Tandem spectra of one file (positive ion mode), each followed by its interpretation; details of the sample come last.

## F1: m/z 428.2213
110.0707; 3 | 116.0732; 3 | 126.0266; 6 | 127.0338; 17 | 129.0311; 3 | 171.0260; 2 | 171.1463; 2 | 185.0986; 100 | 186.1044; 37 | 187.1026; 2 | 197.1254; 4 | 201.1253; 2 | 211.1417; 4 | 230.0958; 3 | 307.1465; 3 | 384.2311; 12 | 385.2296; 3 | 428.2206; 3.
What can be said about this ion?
Candidate ion formulas, none certain: C20H34N3O5S+, score 0.09. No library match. RT = 3.0 min

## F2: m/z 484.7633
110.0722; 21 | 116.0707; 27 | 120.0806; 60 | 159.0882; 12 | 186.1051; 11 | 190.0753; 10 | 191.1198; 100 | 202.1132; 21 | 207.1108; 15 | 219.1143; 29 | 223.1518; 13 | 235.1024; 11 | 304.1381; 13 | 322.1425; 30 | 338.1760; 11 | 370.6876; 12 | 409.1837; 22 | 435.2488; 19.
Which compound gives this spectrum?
Small ions: 120.0806 C8H10N+, 116.0707 C5H10NO2+. Often a marker: 120.0806 (phenylalanine immonium); isomers are possible. No confident formula. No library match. RT = 3.4 min

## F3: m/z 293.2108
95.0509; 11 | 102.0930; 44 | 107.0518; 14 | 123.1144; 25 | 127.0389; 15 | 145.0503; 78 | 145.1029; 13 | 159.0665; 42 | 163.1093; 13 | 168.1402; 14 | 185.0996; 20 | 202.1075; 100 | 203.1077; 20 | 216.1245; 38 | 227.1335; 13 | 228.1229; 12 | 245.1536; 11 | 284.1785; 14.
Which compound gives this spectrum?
No confident formula. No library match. RT = 3.8 min

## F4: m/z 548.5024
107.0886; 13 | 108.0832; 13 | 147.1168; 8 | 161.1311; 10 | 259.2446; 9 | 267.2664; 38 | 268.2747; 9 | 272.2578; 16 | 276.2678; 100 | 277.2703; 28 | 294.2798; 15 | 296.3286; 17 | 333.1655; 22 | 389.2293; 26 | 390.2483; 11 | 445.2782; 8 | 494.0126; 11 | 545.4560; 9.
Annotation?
Probably Cer 35:3;O2, C35H65NO3, as [M+H]+. RT = 8.8 min

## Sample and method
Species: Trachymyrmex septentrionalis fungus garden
Instrument: maXis
Run details: method: C18 reversed phase, ESI positive, maXis Q-TOF; extract: dichloromethane:methanol 2:1; material: fungus garden
Data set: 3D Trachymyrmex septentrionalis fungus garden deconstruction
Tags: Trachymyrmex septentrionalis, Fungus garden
